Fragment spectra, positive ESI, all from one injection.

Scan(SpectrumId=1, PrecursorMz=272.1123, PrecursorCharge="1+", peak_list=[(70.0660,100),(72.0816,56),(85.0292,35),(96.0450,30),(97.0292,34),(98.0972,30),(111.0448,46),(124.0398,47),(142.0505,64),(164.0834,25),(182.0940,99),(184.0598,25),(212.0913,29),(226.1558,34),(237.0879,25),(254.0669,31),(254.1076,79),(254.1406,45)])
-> Losses from the precursor: C2H4O2 to 212.0913. Low-mass fragments fit 142.0505 C6H8NO3+, 124.0398 C6H6NO2+, 111.0448 C6H7O2+, 98.0972 C6H12N+, 97.0292 C5H5O2+, 96.0450 C5H6NO+, 85.0292 C4H5O2+, 72.0816 C4H10N+, 70.0660 C4H8N+. Possible markers: 70.0660 (proline immonium). Retention 2.7 min.

Scan(SpectrumId=2, PrecursorMz=340.1976, PrecursorCharge="1+", peak_list=[(81.0343,16,"C5H5O+"),(86.0972,14,"C5H12N+"),(98.9849,49),(99.0448,9,"C5H7O2+"),(109.0290,29,"C6H5O2+"),(110.0719,26,"C5H8N3+"),(127.0396,8,"C6H7O3+"),(136.0397,11,"C7H6NO2+"),(156.0773,100,"C6H10N3O2+"),(157.1340,7,"C8H17N2O+"),(165.0667,4,"C8H9N2O2+"),(209.1042,7,"C9H13N4O2+"),(225.0166,18),(227.1146,35,"C9H15N4O3+"),(237.0877,32,"C11H13N2O4+"),(243.0276,7),(245.0776,5),(322.9935,5)])
-> Tentatively CCC(C)C(N)C(=O)NC(C)C(=O)NC(Cc1cnc[nH]1)C(=O)O or a related isomer (C15H25N5O4, [M+H]+). Class: Polypeptides. Retention 2.7 min.

Scan(SpectrumId=3, PrecursorMz=428.2390, PrecursorCharge="1+", peak_list=[(84.0817,8,"C5H10N+"),(110.0719,8,"C5H8N3+"),(130.0869,23,"C6H12NO2+"),(142.0868,45,"C7H12NO2+"),(152.0575,16),(156.0775,12,"C6H10N3O2+"),(228.1234,13,"C11H18NO4+"),(246.1344,48,"C11H20NO5+"),(256.1185,68,"C12H18NO5+"),(258.0296,11),(266.0889,11),(274.1292,100,"C12H20NO6+"),(284.0980,11),(292.1387,7),(296.1002,17),(300.0397,8),(382.1596,5),(410.1650,6)])
-> Ion formula probably C20H34N3O7+. Retention 2.7 min.

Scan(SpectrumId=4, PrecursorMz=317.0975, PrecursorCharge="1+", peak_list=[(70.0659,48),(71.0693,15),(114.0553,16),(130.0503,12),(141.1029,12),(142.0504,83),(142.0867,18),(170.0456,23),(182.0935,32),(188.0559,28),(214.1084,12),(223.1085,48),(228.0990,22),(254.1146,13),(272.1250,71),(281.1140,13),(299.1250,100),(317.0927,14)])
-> Losses from the precursor: C5H7NO3 to 188.0559. Low-mass fragments fit 170.0456 C7H8NO4+, 142.0867 C7H12NO2+, 142.0504 C6H8NO3+, 141.1029 C7H13N2O+, 130.0503 C5H8NO3+, 114.0553 C5H8NO2+, 70.0659 C4H8N+. Possible markers: 70.0659 (proline immonium). Retention 2.7 min.

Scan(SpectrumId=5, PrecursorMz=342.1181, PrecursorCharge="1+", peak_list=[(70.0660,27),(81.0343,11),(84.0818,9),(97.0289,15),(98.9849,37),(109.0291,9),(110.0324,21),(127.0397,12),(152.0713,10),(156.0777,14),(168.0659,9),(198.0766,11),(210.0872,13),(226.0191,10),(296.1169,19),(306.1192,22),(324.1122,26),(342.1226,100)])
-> Low-mass fragments fit 168.0659 C8H10NO3+, 156.0777 C6H10N3O2+, 152.0713 C8H10NO2+, 127.0397 C6H7O3+, 109.0291 C6H5O2+, 97.0289 C5H5O2+, 81.0343 C5H5O+. Retention 2.7 min.

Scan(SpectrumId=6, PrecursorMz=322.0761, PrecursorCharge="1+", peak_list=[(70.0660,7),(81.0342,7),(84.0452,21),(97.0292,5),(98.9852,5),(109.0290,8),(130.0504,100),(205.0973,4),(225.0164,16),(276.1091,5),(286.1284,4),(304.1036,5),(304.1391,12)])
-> Low-mass fragments fit 130.0504 C5H8NO3+, 109.0290 C6H5O2+, 97.0292 C5H5O2+, 84.0452 C4H6NO+, 81.0342 C5H5O+, 70.0660 C4H8N+. Possible markers: 84.0452 (glutamate or glutamine fragment). Retention 2.7 min.

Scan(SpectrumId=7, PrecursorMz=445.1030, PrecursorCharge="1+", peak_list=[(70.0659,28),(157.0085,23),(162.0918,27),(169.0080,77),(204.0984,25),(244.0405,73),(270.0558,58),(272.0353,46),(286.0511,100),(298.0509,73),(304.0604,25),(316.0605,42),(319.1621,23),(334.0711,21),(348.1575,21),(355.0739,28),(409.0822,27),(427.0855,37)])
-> Low-mass fragments fit 70.0659 C4H8N+. Possible markers: 70.0659 (proline immonium). Retention 2.7 min.

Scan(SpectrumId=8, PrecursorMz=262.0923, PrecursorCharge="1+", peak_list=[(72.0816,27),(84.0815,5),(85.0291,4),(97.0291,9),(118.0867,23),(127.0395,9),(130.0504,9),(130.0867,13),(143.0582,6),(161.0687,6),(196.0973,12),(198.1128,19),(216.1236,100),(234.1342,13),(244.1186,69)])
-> Ion formula probably C10H16NO7+. Another ion of the same compound would help confirm this. Much of the strong signal is not assigned to this ion. Retention 2.7 min.

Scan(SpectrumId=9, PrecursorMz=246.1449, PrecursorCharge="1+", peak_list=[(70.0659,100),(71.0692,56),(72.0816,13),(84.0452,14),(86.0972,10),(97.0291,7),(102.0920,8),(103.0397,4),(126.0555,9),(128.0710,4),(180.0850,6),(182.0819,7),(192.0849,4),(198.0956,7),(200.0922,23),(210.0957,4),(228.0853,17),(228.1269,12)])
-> Low-mass fragments fit 126.0555 C6H8NO2+, 102.0920 C5H12NO+, 97.0291 C5H5O2+, 86.0972 C5H12N+, 84.0452 C4H6NO+, 72.0816 C4H10N+, 70.0659 C4H8N+. Possible markers: 70.0659 (proline immonium). Retention 2.7 min.

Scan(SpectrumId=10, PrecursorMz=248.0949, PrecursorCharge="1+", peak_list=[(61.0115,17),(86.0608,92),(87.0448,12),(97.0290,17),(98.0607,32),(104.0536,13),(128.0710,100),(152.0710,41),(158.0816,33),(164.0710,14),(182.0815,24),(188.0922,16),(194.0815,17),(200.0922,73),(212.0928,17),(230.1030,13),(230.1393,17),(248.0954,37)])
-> Losses from the precursor: CH4S to 200.0922. Ranked ion formulas (unconfirmed): C10H18NO4S+, score 0.84. The first would be C10H17NO4S as [M+H]+. Assuming C10H18NO4S+: main product ions: 212.0928 C10H14NO4+, 200.0922 C9H14NO4+, 194.0815 C10H12NO3+, 188.0922 C8H14NO4+, 182.0815 C9H12NO3+, 164.0710 C9H10NO2+, 158.0816 C7H12NO3+, 152.0710 C8H10NO2+, 128.0710 C6H10NO2+, 104.0536 C4H10NS+, 98.0607 C5H8NO+, 97.0290 C5H5O2+, 87.0448 C4H7O2+, 86.0608 C4H8NO+, 61.0115 C2H5S+. Retention 2.7 min.

Scan(SpectrumId=11, PrecursorMz=524.2106, PrecursorCharge="1+", peak_list=[(55.0550,4,"C4H7+"),(72.0816,100,"C4H10N+"),(130.0505,5,"C5H8NO3+"),(134.0452,4,"C4H8NO4+"),(156.0771,5,"C6H10N3O2+"),(233.1140,39,"C9H17N2O5+"),(238.0716,7,"C11H12NO5+"),(256.0832,5),(274.0941,6),(326.1244,5,"C15H20NO7+"),(344.1338,12,"C11H18N7O6+"),(356.1343,9),(362.1779,5),(374.1451,33),(392.1559,8),(476.1744,4),(488.1780,15),(506.1898,26)])
-> Ion formula probably C21H30N7O9+. Another ion of the same compound would help confirm this. Retention 2.7 min.

Scan(SpectrumId=12, PrecursorMz=264.1079, PrecursorCharge="1+", peak_list=[(70.0658,12,"C4H8N+"),(72.0815,13,"C4H10N+"),(84.0451,13,"C4H6NO+"),(84.0815,15,"C5H10N+"),(88.0765,14,"C4H10NO+"),(97.0290,42,"C5H5O2+"),(102.0920,42,"C5H12NO+"),(127.0395,11,"C6H7O3+"),(130.0504,18,"C5H8NO3+"),(130.0866,16,"C6H12NO2+"),(158.0818,41,"C7H12NO3+"),(169.0979,13),(180.1024,18),(218.1025,57,"C9H16NO5+ (loss of CH2O2)"),(218.1283,21),(228.1240,100),(246.1354,57),(264.1078,16,"C10H18NO7+ (precursor)")])
-> C10H18NO7+; most likely C10H17NO7 as [M+H]+. No structure assigned. Retention 2.7 min.

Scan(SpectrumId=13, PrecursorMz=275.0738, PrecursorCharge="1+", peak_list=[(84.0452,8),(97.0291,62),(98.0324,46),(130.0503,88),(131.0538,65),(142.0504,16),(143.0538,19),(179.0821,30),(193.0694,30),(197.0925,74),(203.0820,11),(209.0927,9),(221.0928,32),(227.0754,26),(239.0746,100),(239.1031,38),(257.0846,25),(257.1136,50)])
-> Low-mass fragments fit 142.0504 C6H8NO3+, 130.0503 C5H8NO3+, 97.0291 C5H5O2+. Retention 2.8 min.

Scan(SpectrumId=14, PrecursorMz=227.1140, PrecursorCharge="1+", peak_list=[(70.0659,10,"C4H8N+"),(84.0452,27,"C4H6NO+"),(85.0484,9),(97.0291,68,"C5H5O2+"),(98.0324,56),(110.0719,17,"C5H8N3+"),(116.0711,5,"C5H10NO2+"),(130.0503,59,"C5H8NO3+ (loss of C4H7N3)"),(131.0539,53),(142.0503,5,"C6H8NO3+ (loss of C3H7N3)"),(143.0540,5),(156.0773,100,"C6H10N3O2+ (loss of C3H5NO)"),(166.0618,7,"C7H8N3O2+ (loss of C2H7NO)"),(181.0689,10),(181.1113,9),(192.0804,5),(209.1034,14,"C9H13N4O2+ (loss of H2O)"),(210.0763,17)])
-> Tentatively Alanylhistidine, CC(N)C(=O)NC(Cc1cnc[nH]1)C(=O)O or a related isomer (C9H14N4O3, [M+H]+). Class: Carboxylic acids and derivatives. Retention 2.8 min.
Chance of each structure for C9H14N4O3 [M+H]+: Alanylhistidine, CC(N)C(=O)NC(Cc1cnc[nH]1)C(=O)O, p=16%; none of these, p=84%

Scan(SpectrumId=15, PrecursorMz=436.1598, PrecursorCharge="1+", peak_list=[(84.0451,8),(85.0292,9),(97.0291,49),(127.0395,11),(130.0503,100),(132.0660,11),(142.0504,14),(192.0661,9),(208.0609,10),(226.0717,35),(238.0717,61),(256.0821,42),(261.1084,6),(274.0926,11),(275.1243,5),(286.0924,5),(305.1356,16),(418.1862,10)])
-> Low-mass fragments fit 142.0504 C6H8NO3+, 132.0660 C5H10NO3+, 130.0503 C5H8NO3+, 127.0395 C6H7O3+, 97.0291 C5H5O2+, 85.0292 C4H5O2+, 84.0451 C4H6NO+. Retention 2.8 min.

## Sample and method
Source given for the study: cereal vinegar sediment (food)
Acquired on: Q Exactive HF-X
Preparation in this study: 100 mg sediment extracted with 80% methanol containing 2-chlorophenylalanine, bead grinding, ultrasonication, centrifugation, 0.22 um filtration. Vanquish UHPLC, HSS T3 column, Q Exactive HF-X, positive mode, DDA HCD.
This injection: extract: 80% methanol; method: positive mode, HSS T3, Q Exactive HF-X; material: cereal vinegar sediment
Data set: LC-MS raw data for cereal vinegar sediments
Tags: cereal vinegar sediment, LC-MS
